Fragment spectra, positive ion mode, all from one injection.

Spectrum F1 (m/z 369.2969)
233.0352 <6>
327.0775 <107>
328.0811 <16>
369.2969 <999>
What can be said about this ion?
Ion formula C20H42NaO4+; adduct and structure open. This ion alone may not settle the call. Observed at 20.3 min.

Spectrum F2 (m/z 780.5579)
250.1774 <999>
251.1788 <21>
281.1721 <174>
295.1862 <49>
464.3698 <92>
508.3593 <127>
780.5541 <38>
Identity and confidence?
Tentative composition C42H79NNaO10+. This ion alone may not settle the call. Estimated probability 0.65. Observed at 21.0 min.
Peak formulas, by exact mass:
780.5541 precursor
508.3593 C27H51NNaO6+
464.3698 C26H51NNaO4+
281.1721 C14H26NaO4+
250.1774 C13H25NNaO2+

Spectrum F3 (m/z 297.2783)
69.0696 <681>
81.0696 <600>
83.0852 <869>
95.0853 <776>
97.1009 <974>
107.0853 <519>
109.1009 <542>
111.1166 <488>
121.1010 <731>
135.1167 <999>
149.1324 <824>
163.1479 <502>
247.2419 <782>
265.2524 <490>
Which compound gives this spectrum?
A weak lead: FA 18:1 methyl ester, C19H36O2, [M+H]+. Estimated probability 0.64. Observed at 21.7 min.
Peak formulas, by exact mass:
265.2524 C18H33O+ (loss of CH4O)
247.2419 C18H31+ (loss of CH6O2)
163.1479 C12H19+ (loss of C7H18O2)
149.1324 C11H17+ (loss of C8H20O2)
135.1167 C10H15+ (loss of C9H22O2)
121.1010 C9H13+ (loss of C10H24O2)
111.1166 C8H15+ (loss of C11H22O2)
109.1009 C8H13+ (loss of C11H24O2)
107.0853 C8H11+ (loss of C11H26O2)
97.1009 C7H13+
95.0853 C7H11+
83.0852 C6H11+
81.0696 C6H9+
69.0696 C5H9+

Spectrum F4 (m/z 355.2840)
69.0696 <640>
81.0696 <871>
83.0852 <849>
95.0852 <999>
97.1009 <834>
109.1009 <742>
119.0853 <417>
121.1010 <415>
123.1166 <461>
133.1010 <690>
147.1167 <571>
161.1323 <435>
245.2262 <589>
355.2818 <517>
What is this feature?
Likely formula C21H38O4 ([M+H]+, ion C21H39O4+). Estimated probability 0.95. Observed at 21.2 min.
Peak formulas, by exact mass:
355.2818 precursor
245.2262 C18H29+ (loss of C3H10O4)
161.1323 C12H17+ (loss of C9H22O4)
147.1167 C11H15+
133.1010 C10H13+
123.1166 C9H15+
121.1010 C9H13+
119.0853 C9H11+
109.1009 C8H13+
97.1009 C7H13+
95.0852 C7H11+
83.0852 C6H11+
81.0696 C6H9+
69.0696 C5H9+

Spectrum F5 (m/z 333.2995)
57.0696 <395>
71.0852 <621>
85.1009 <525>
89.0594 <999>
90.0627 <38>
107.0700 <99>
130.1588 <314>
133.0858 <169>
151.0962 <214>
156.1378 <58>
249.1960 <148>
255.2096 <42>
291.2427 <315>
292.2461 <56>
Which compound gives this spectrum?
[M+H]+ of C19H40O4; a weak lead is 2-[2-(2-tridecoxyethoxy)ethoxy]ethanol, CCCCCCCCCCCCCOCCOCCOCCO or something close to it. Likely class: Organooxygen compounds. Estimated probability 0.61. Observed at 19.9 min.
Peak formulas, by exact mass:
151.0962 C6H15O4+ (loss of C13H26)
107.0700 C4H11O3+
85.1009 C6H13+
71.0852 C5H11+
57.0696 C4H9+
Possible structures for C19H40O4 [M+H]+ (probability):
2-[2-(2-tridecoxyethoxy)ethoxy]ethanol, CCCCCCCCCCCCCOCCOCCOCCO 61%
2-[2-[2-(11-methyldodecoxy)ethoxy]ethoxy]ethanol, CC(C)CCCCCCCCCCOCCOCCOCCO 4%
other 35%

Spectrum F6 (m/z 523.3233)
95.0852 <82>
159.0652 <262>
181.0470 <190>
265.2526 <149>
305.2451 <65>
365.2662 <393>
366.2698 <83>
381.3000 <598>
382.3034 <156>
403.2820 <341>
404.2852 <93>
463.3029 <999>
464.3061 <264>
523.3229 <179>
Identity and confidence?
[M+Na]+ of C27H48O8; a weak lead is 2,3-diacetyloxypropyl 12-acetyloxyoctadecanoate, CCCCCCC(CCCCCCCCCCC(=O)OCC(COC(C)=O)OC(C)=O)OC(C)=O or something close to it. Estimated probability 0.51. Observed at 21.4 min.
Peak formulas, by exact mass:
523.3229 precursor
463.3029 C25H44NaO6+ (loss of C2H4O2)
403.2820 C23H40NaO4+ (loss of C4H8O4)
381.3000 C23H41O4+ (loss of C4H7NaO4)
365.2662 C20H38NaO4+ (loss of C7H10O4)
305.2451 C18H34NaO2+
265.2526 C18H33O+
181.0470 C7H10NaO4+
159.0652 C7H11O4+
95.0852 C7H11+
Possible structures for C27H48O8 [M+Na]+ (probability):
2,3-diacetyloxypropyl 12-acetyloxyoctadecanoate, CCCCCCC(CCCCCCCCCCC(=O)OCC(COC(C)=O)OC(C)=O)OC(C)=O 37%
1,3-diacetyloxypropan-2-yl 12-acetyloxyoctadecanoate, CCCCCCC(CCCCCCCCCCC(=O)OC(COC(C)=O)COC(C)=O)OC(C)=O 7%
CCCCCCCC(CCCCCCCCCC(=O)OCC(COC(C)=O)OC(C)=O)OC(C)=O 6%
2,3-diacetyloxypropyl 3-acetyloxyoctadecanoate, CCCCCCCCCCCCCCCC(CC(=O)OCC(COC(C)=O)OC(C)=O)OC(C)=O 3%
other 47%

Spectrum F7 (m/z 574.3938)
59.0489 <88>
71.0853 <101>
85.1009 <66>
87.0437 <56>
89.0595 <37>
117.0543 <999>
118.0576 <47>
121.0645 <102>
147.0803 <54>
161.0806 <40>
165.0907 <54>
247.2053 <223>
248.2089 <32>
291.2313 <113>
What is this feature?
[M+NH4]+ of C30H52O9; a weak lead is CCCCCCCCCc1ccc(OCCOCCOCCOCCOCCOCCOCC(=O)OC)cc1 or something close to it. Likely class: Phenol ethers. Estimated probability 0.53. Observed at 20.2 min.
Peak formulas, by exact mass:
291.2313 C19H31O2+
247.2053 C17H27O+
165.0907 C10H13O2+
161.0806 C7H13O4+
147.0803 C10H11O+
121.0645 C8H9O+
117.0543 C5H9O3+
87.0437 C4H7O2+
85.1009 C6H13+
71.0853 C5H11+
59.0489 C3H7O+
Possible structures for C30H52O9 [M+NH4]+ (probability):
CCCCCCCCCc1ccc(OCCOCCOCCOCCOCCOCCOCC(=O)OC)cc1 41%
CCCCCCCCCc1ccc(OCCOCCOCCOCCOCCOCCOCCC(=O)O)cc1 19%
other 40%

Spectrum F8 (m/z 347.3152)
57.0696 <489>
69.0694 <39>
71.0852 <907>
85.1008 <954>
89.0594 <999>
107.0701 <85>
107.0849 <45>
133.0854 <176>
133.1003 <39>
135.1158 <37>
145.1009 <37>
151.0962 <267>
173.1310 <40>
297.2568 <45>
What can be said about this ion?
[M+H]+ of C20H42O4; a weak lead is 2-[2-(2-tetradecoxyethoxy)ethoxy]ethanol, CCCCCCCCCCCCCCOCCOCCOCCO or something close to it. Estimated probability 0.52. Observed at 20.2 min.
Peak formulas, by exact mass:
151.0962 C6H15O4+ (loss of C14H28)
107.0849 C8H11+
107.0701 C4H11O3+
85.1008 C6H13+
71.0852 C5H11+
57.0696 C4H9+
Possible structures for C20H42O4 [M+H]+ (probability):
2-[2-(2-tetradecoxyethoxy)ethoxy]ethanol, CCCCCCCCCCCCCCOCCOCCOCCO 41%
other 59%

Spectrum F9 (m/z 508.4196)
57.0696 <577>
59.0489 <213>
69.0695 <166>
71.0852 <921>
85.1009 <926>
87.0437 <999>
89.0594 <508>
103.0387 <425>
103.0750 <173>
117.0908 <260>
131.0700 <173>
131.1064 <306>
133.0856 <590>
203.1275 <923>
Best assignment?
Likely formula C27H54O7 ([M+NH4]+, ion C27H58NO7+). Estimated probability 0.82. Observed at 21.6 min.
Peak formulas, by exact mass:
203.1275 C10H19O4+
131.1064 C7H15O2+
131.0700 C6H11O3+
117.0908 C6H13O2+
103.0750 C5H11O2+
103.0387 C4H7O3+
87.0437 C4H7O2+
85.1009 C6H13+
71.0852 C5H11+
69.0695 C5H9+
59.0489 C3H7O+
57.0696 C4H9+

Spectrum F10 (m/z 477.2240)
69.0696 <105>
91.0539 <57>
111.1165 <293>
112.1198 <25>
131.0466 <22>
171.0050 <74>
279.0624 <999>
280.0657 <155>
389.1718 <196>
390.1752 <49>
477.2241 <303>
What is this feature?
[M+Na]+ of C27H34O6; a weak lead is CC(C)C(=O)OCC(C)(C)C(OC(=O)c1ccccc1C(=O)OCc1ccccc1)C(C)C or something close to it. Estimated probability 0.56. Observed at 20.6 min.
Peak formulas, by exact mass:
477.2241 precursor
389.1718 C23H26NaO4+ (loss of C4H8O2)
279.0624 C15H12NaO4+ (loss of C12H22O2)
111.1165 C8H15+
91.0539 C7H7+
69.0696 C5H9+
Possible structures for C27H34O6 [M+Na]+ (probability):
CC(C)C(=O)OCC(C)(C)C(OC(=O)c1ccccc1C(=O)OCc1ccccc1)C(C)C 56%
CCCC(=O)OCC(C)(C)C(OC(=O)c1ccccc1C(=O)OCc1ccccc1)C(C)C 8%
CC(C)C(=O)OC(C(C)C)C(C)(C)COC(=O)c1ccccc1C(=O)OCc1ccccc1 (in silico) 3%
other 33%

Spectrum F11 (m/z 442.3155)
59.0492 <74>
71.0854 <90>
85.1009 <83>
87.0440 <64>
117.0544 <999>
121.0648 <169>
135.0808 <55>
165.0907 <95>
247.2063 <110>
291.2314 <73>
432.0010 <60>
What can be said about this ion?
[M+NH4]+ of C24H40O6; a weak lead is CCCCCCCCCc1ccc(OCCOCCOCCOCC(=O)OC)cc1 or something close to it. Estimated probability 0.52. Observed at 20.4 min.
Peak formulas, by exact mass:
291.2314 C19H31O2+ (loss of C5H13NO4)
165.0907 C10H13O2+
135.0808 C9H11O+
121.0648 C8H9O+
117.0544 C5H9O3+
87.0440 C4H7O2+
85.1009 C6H13+
71.0854 C5H11+
59.0492 C3H7O+
Possible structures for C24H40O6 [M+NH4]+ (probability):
CCCCCCCCCc1ccc(OCCOCCOCCOCC(=O)OC)cc1 43%
CCCCCCC(C)(C)c1ccc(OCCOCCOCCOCC(=O)OC)cc1 (in silico) 4%
other 53%

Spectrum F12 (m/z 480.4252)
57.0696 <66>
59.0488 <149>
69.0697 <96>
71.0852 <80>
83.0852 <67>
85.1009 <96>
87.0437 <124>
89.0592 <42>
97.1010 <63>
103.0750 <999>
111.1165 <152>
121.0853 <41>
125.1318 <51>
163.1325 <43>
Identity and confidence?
Tentative composition C26H58NO6+. Estimated probability 0.67. Observed at 21.9 min.
Peak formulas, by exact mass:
163.1325 C8H19O3+
125.1318 C9H17+
121.0853 C5H13O3+
111.1165 C8H15+
103.0750 C5H11O2+
97.1010 C7H13+
87.0437 C4H7O2+
85.1009 C6H13+
83.0852 C6H11+
71.0852 C5H11+
69.0697 C5H9+
59.0488 C3H7O+
57.0696 C4H9+

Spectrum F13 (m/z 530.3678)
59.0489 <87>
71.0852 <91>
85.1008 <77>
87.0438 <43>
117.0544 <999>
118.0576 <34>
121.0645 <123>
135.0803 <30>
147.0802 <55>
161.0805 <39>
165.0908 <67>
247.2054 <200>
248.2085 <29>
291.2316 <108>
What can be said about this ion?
[M+NH4]+ of C28H48O8; a weak lead is CCCCCCCCCc1ccc(OCCOCCOCCOCCOCCOCC(=O)OC)cc1 or something close to it. Estimated probability 0.51. Observed at 20.2 min.
Peak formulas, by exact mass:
291.2316 C19H31O2+
247.2054 C17H27O+
165.0908 C10H13O2+
147.0802 C10H11O+
121.0645 C8H9O+
117.0544 C5H9O3+
87.0438 C4H7O2+
85.1008 C6H13+
71.0852 C5H11+
59.0489 C3H7O+
Possible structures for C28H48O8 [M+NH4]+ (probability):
CCCCCCCCCc1ccc(OCCOCCOCCOCCOCCOCC(=O)OC)cc1 27%
CCCCCCC(C)(C)c1ccc(OCCOCCOCCOCCOCCOCC(=O)OC)cc1 (in silico) 9%
other 64%

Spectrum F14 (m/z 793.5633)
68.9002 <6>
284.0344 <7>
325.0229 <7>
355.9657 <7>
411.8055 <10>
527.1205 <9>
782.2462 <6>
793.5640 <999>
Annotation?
Tentative composition C40H82NaO13+. This ion alone may not settle the call. Observed at 20.8 min.

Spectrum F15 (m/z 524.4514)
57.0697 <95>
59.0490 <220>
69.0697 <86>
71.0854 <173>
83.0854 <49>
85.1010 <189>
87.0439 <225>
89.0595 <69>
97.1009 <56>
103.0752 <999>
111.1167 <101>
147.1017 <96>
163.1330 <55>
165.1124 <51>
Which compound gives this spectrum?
Likely formula C28H58O7 ([M+NH4]+, ion C28H62NO7+). Estimated probability 0.87. Observed at 21.8 min.
Peak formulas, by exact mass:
165.1124 C7H17O4+
163.1330 C8H19O3+
147.1017 C7H15O3+
111.1167 C8H15+
103.0752 C5H11O2+
97.1009 C7H13+
87.0439 C4H7O2+
85.1010 C6H13+
83.0854 C6H11+
71.0854 C5H11+
69.0697 C5H9+
59.0490 C3H7O+
57.0697 C4H9+
Possible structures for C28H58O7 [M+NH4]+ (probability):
CCCCCCCCCCCCCCCOCCOCCOCCOCCOCCOCCOC 49%
other 51%

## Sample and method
Source given for the study: environmental samples
MS platform: Q Exactive
Preparation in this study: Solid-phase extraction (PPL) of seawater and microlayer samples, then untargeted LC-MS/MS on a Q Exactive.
Setting: seaspray mesocosm
Extract: solid-phase extraction (PPL)
Material: filter
Data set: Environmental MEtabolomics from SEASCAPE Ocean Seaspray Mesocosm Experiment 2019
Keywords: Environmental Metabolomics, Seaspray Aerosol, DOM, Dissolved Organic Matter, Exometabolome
